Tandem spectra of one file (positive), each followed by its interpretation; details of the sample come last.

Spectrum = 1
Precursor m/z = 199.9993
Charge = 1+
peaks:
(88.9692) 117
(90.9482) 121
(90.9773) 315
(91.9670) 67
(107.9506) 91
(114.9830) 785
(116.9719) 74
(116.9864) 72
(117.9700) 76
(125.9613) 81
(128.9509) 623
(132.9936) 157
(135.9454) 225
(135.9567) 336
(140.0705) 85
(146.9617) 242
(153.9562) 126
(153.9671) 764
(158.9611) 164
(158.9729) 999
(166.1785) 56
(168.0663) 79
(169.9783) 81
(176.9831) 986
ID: Likely inorganic or metal-containing ion. Retention 0.6 min.

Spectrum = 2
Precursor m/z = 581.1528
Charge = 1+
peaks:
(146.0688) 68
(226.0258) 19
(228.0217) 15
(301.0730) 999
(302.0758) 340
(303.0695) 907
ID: Formula candidates: C30H26N2NaO9+ (100% of fragment height). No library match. Retention 4.0 min.

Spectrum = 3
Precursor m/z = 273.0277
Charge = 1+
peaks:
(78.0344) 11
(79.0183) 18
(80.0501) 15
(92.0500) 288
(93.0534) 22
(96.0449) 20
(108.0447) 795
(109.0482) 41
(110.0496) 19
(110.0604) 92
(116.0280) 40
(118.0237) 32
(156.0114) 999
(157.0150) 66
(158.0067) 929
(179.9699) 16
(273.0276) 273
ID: Fragments with one fitting formula: 110.0604 C6H8NO+, 108.0447 C6H6NO+, 92.0500 C6H6N+. No formula scored well. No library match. Retention 4.3 min.

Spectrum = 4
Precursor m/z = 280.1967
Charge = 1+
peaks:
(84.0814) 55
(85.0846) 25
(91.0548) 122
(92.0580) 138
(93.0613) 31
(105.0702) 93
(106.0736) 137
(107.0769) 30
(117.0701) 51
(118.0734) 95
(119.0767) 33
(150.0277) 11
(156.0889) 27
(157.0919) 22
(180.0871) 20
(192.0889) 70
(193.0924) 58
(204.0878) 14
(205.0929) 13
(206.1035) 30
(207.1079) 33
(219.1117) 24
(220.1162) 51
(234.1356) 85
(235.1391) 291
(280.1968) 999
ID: Best ion formula, uncertain: C20H24N+. What was isolated is the M+2 isotope of that ion. Retention 7.5 min.

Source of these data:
MS platform: Q Exactive
Study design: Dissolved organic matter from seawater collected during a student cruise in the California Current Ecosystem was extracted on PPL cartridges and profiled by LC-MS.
This injection: run type: pooled QC
Title: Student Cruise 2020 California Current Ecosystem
